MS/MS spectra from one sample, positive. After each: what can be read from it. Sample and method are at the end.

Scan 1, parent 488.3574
strong (> 20 %):
359.207 [C18H31O7+ (*c1ccc(OCCOCCOCCOCCOCCOCCO)cc1)] / 471.330 [C26H47O7+ (NH3 lost)] / 488.356 [C26H50NO7+ (precursor)]
weak (≤ 20 %):
89.060 / 121.065 [C8H9O+] / 133.085 / 165.089 [C10H13O2+] / 233.193 / 277.215 / 472.332
ID: Likely CC(C)(C)CC(C)(C)c1ccc(OCCOCCOCCOCCOCCOCCO)cc1 (C26H46O7, [M+NH4]+). Class: Benzene and substituted derivatives. Retention time: 458 s.
Ranked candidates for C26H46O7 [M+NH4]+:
  CC(C)(C)CC(C)(C)c1ccc(OCCOCCOCCOCCOCCOCCO)cc1: 0.75
  something else: 0.25

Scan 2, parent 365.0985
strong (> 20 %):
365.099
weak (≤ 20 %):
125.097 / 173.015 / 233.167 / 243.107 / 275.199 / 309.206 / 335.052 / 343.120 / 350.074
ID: Tentative composition C19H18NaO6+. Retention time: 317 s.

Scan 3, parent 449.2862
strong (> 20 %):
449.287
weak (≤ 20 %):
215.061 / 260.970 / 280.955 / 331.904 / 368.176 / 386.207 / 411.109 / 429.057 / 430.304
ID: The ion is C24H42NaO6+. Another ion of the same compound would help confirm this. Retention time: 440 s.

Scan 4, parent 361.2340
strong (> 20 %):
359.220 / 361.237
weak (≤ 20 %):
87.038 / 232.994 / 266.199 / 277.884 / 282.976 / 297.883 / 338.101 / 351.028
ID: Tentative composition C20H34NaO4+. This scan alone may not settle the call. Retention time: 432 s.

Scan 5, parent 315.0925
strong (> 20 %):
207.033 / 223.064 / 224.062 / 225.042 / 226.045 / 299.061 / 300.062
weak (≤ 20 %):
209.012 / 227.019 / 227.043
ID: Reads as siloxane background ion. Retention time: 396 s.

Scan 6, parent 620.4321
strong (> 20 %):
603.408 [C32H59O10+ (NH3 lost)] / 620.435 [C32H62NO10+ (precursor)]
weak (≤ 20 %):
89.060 [C4H9O2+] / 133.085 [C6H13O3+] / 177.113 [C8H17O4+] / 233.189 [C16H25O+] / 269.064 [C12H13O7+] / 277.215 [C18H29O2+] / 559.380 [C30H55O9+ (C2H7NO lost)] / 604.405 [C31H58NO10+ (CH4 lost)]
ID: The ion is C32H62NO10+. This scan alone may not settle the call. Retention time: 446 s.

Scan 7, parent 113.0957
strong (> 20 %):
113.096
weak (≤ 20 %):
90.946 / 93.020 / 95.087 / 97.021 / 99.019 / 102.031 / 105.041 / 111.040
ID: The ion is C7H13O+. This scan alone may not settle the call. Retention time: 372 s.

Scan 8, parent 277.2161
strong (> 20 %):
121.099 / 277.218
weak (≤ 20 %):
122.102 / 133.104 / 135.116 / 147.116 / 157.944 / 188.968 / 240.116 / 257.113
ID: The ion is C18H29O2+. This scan alone may not settle the call. Retention time: 411 s.

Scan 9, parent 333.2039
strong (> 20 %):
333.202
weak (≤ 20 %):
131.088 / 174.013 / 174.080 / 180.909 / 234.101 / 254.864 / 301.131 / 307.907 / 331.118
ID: Tentative composition C20H29O4+. This scan alone may not settle the call. Retention time: 359 s.

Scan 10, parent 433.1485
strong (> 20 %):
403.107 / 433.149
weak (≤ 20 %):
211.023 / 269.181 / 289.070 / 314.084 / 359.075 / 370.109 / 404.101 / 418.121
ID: Ion C22H25O9+, likely [M+H]+ of C22H24O9; structure open. Retention time: 331 s.

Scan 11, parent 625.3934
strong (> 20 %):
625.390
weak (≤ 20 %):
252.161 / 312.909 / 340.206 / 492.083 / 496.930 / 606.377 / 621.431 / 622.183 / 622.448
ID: Tentative composition C32H58NaO10+. Another ion of the same compound would help confirm this. Retention time: 441 s.

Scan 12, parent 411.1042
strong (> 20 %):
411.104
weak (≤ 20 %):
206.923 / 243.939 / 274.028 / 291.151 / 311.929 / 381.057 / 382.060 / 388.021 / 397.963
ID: Tentative composition C20H20NaO8+. Retention time: 362 s.

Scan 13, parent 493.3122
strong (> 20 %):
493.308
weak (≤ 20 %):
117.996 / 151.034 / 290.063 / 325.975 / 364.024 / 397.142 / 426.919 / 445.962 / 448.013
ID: The ion is C26H46NaO7+. Another ion of the same compound would help confirm this. Retention time: 431 s.

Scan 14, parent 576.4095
strong (> 20 %):
559.385 [C30H55O9+ (NH3 lost)] / 576.409 [C30H58NO9+ (precursor)]
weak (≤ 20 %):
89.059 [C4H9O2+ (*CCOCCO)] / 133.085 [C6H13O3+ (*CCOCCOCCO)] / 165.091 [C10H13O2+] / 177.112 [C8H17O4+ (*CCOCCOCCOCCO)] / 233.190 [C16H25O+ (*CCOc1ccc(C(C)(C)CC(C)(C)C)cc1)] / 277.216 [C18H29O2+ (*CCOCCOc1ccc(C(C)(C)CC(C)(C)C)cc1)] / 447.253 [C22H39O9+ (*c1ccc(OCCOCCOCCOCCOCCOCCOCCOCCO)cc1)] / 560.389
ID: Likely Anapoe-X-114, CC(C)(C)CC(C)(C)c1ccc(OCCOCCOCCOCCOCCOCCOCCOCCO)cc1 (C30H54O9, [M+NH4]+). Class: Benzene and substituted derivatives. Retention time: 456 s.
Ranked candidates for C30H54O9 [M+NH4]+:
  Anapoe-X-114, CC(C)(C)CC(C)(C)c1ccc(OCCOCCOCCOCCOCCOCCOCCOCCO)cc1: 0.75
  CCCCCCCCc1ccc(OCCOCCOCCOCCOCCOCCOCCOCCO)cc1: 0.04
  something else: 0.21

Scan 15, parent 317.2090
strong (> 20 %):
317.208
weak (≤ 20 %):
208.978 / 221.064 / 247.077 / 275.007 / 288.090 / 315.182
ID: Tentative composition C18H30NaO3+. Another ion of the same compound would help confirm this. Retention time: 449 s.

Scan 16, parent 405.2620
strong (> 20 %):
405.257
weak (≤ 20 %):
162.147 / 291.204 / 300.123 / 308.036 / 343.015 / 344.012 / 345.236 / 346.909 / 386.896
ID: Tentative composition C22H38NaO5+. Another ion of the same compound would help confirm this. Retention time: 440 s.

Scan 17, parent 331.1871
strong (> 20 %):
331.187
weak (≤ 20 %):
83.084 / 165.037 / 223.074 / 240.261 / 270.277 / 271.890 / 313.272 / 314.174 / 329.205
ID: Tentative composition C20H27O4+. This scan alone may not settle the call. Retention time: 416 s.

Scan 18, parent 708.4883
strong (> 20 %):
708.488 [C36H70NO12+ (precursor)]
weak (≤ 20 %):
89.059 [C4H9O2+] / 121.064 [C8H9O+] / 133.085 [C6H13O3+] / 147.079 [C10H11O+] / 177.112 [C8H17O4+] / 233.190 [C16H25O+] / 277.217 [C18H29O2+] / 691.463 [C36H67O12+ (NH3 lost)] / 692.463
ID: Tentatively Octoxynol-11, CC(C)(C)CC(C)(C)c1ccc(OCCOCCOCCOCCOCCOCCOCCOCCOCCOCCOCCO)cc1 (C36H66O12, [M+NH4]+). Retention time: 452 s.
Ranked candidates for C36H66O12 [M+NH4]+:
  Octoxynol-11, CC(C)(C)CC(C)(C)c1ccc(OCCOCCOCCOCCOCCOCCOCCOCCOCCOCCOCCO)cc1: 0.50
  CCCCCCCCc1ccc(OCCOCCOCCOCCOCCOCCOCCOCCOCCOCCOCCO)cc1: 0.11
  something else: 0.39

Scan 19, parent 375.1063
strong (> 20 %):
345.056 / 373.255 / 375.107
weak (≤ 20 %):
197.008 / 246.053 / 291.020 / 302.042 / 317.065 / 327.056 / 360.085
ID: The ion is C19H19O8+. This scan alone may not settle the call. Retention time: 317 s.

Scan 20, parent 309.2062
strong (> 20 %):
291.193 [C18H27O3+ (H2O lost)] / 292.197
weak (≤ 20 %):
119.089 / 223.131 [C13H19O3+ (C5H10O lost)] / 239.949 / 263.227 / 273.189 / 273.953 / 285.220 / 309.206 [C18H29O4+ (precursor)]
ID: Tentative composition C18H29O4+. Retention time: 389 s.

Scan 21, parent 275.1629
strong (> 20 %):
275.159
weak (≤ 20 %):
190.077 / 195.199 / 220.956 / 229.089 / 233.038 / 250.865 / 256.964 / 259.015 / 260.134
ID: The ion is C15H24NaO3+. Another ion of the same compound would help confirm this. Retention time: 429 s.

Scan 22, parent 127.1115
strong (> 20 %):
84.959 / 95.085 [C7H11+ (CH4O lost)] / 127.111 [C8H15O+ (precursor)]
weak (≤ 20 %):
109.065
ID: Ion C8H15O+, likely [M+H]+ of C8H14O; structure open. Retention time: 365 s.

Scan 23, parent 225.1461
strong (> 20 %):
81.031 [C3H6NaO+] / 126.027 / 139.071 [C6H12NaO2+ (C5H10O lost)] / 167.103 [C8H16NaO2+ (C3H6O lost)]
weak (≤ 20 %):
93.029 / 132.047 / 137.057 [C6H10NaO2+ (C5H12O lost)] / 155.071 / 168.171 / 214.951
ID: Tentative composition C11H22NaO3+. Another ion of the same compound would help confirm this. Retention time: 371 s.

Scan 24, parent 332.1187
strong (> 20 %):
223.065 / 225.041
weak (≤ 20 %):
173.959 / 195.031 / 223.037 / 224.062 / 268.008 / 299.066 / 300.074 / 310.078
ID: Reads as siloxane background ion. Retention time: 396 s.

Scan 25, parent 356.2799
strong (> 20 %):
121.065 [C8H9O+] / 227.127 [C12H19O4+] / 228.132 / 356.281 [C20H38NO4+ (precursor)]
weak (≤ 20 %):
111.083 / 113.132 [C8H17+] / 133.088 / 165.093 / 166.093 / 340.256
ID: The ion is C20H38NO4+. This scan alone may not settle the call. Retention time: 450 s.

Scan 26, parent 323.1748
strong (> 20 %):
161.132 [C12H17+] / 267.111 [C16H15N2O2+ (C4H8 lost)] / 323.172 [C20H23N2O2+ (precursor)]
weak (≤ 20 %):
247.969 / 277.087 / 278.973 / 300.903 / 316.222 / 321.183 / 321.250
ID: Ion C20H23N2O2+, likely [M+H]+ of C20H22N2O2; structure open. This scan alone may not settle the call. Retention time: 401 s.

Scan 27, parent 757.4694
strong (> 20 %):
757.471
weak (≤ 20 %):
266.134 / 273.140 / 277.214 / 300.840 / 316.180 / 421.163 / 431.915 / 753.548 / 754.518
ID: Tentative composition C38H70NaO13+. Another ion of the same compound would help confirm this. Retention time: 447 s.

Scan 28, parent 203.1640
strong (> 20 %):
113.096 [C7H13O+ (C4H10O2 lost)] / 114.097 / 147.100 [C7H15O3+ (C4H8 lost)]
weak (≤ 20 %):
99.004 / 111.082 / 114.077 / 149.005 / 164.016 / 197.012 / 198.005
ID: Tentative composition C11H23O3+. Retention time: 371 s.
Ranked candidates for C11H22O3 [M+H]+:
  tert-butyl 4,4-dimethylpentaneperoxoate, CC(C)(C)CCC(=O)OOC(C)(C)C: 0.14
  something else: 0.86

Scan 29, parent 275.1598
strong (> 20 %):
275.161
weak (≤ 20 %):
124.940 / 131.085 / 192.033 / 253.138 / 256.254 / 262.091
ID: The ion is C15H24NaO3+. Another ion of the same compound would help confirm this. Retention time: 426 s.

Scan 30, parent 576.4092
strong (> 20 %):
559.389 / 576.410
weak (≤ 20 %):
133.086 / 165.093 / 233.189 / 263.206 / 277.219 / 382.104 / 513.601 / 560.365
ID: The ion is C30H58NO9+. This scan alone may not settle the call. Retention time: 435 s.

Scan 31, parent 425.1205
strong (> 20 %):
395.073 [C19H16NaO8+ (C2H6 lost)] / 425.120 [C21H22NaO8+ (precursor)]
weak (≤ 20 %):
151.070 / 233.045 [C12H9O5+] / 247.175 / 380.047 / 395.203 / 396.074 / 410.097 / 411.103 [C20H20NaO8+ (CH2 lost)]
ID: Ion C21H22NaO8+, likely [M+Na]+ of C21H22O8; structure open. Class: Flavonoids. This scan alone may not settle the call. Retention time: 315 s.

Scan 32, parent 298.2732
strong (> 20 %):
280.264 [C18H34NO+ (H2O lost)]
weak (≤ 20 %):
81.086 / 123.116 [C9H15+] / 157.057 / 159.016 / 203.139 / 250.246 / 258.111 / 281.261 / 298.271 [C18H36NO2+ (precursor)]
ID: Ion C18H36NO2+, likely [M+H]+ of C18H35NO2; structure open. Retention time: 379 s.

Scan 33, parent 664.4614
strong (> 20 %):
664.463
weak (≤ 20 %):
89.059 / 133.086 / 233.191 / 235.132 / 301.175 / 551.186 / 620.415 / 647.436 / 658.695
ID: Tentative composition C34H66NO11+. This scan alone may not settle the call. Retention time: 443 s.

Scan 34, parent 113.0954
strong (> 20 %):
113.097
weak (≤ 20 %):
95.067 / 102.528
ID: The ion is C7H13O+. This scan alone may not settle the call. Retention time: 370 s.

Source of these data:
Species: Citrus sinensis
Acquired on: maXis 4G
Study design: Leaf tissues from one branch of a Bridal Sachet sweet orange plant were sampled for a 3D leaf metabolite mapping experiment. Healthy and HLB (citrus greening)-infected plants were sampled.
Run details: extract: ethanol (100%); material: leaf
Study: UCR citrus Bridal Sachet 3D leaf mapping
Keywords: citrus, orange, HLB, greening, leaf
